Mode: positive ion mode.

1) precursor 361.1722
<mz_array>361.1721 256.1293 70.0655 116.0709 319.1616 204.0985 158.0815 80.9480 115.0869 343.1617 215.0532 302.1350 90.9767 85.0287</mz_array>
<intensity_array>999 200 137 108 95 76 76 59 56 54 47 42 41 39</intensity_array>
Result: C14H25N4O7+; most likely C14H24N4O7 as [M+H]+. No structure assigned. Likely class: Carboxylic acids and derivatives. RT 0.3 min.
Peak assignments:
m/z 70.0655 C4H8N+
m/z 85.0287 C4H5O2+
m/z 115.0869 C5H11N2O+
m/z 116.0709 C5H10NO2+
m/z 158.0815 C7H12NO3+
m/z 204.0985 C7H14N3O4+
m/z 215.0532 C7H9N3O5+•
m/z 256.1293 C11H18N3O4+
m/z 302.1350 C12H20N3O6+ loss of C2H5NO
m/z 319.1616 C12H23N4O6+ loss of C2H2O
m/z 343.1617 C14H23N4O6+ loss of H2O
m/z 361.1721 C14H25N4O7+ (precursor)
Structure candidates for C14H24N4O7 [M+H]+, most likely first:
CC(=O)NC(CCCN=C1NC(=O)C(CC(O)C(O)CO)N1)C(=O)O (in silico) 0.12
CC(=O)NC(CCCN=C1NC(C)(O)C(O)C(C)(C(=O)O)N1)C(=O)O 0.08
none of these 0.80

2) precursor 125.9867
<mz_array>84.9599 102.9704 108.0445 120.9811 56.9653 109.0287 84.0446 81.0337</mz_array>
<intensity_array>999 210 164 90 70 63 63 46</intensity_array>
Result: Likely calcium adduct ion: CaC3H4NO2+. RT 0.4 min.

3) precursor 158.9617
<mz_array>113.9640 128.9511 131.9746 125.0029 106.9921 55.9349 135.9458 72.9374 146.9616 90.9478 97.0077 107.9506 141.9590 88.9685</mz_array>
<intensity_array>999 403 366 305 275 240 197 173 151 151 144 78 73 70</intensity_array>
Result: Likely inorganic or metal-containing ion. RT 0.5 min.

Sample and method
Source: Mus musculus
MS platform: Q Exactive
Study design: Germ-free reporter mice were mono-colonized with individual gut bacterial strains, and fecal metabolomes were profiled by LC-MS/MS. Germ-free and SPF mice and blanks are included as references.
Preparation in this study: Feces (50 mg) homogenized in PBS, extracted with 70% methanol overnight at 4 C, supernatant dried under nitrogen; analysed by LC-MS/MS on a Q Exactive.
Material: feces
Treatment: mono-colonized with Bacteroides vulgatus
Study: Mono-Colonized GF Reporter Mice
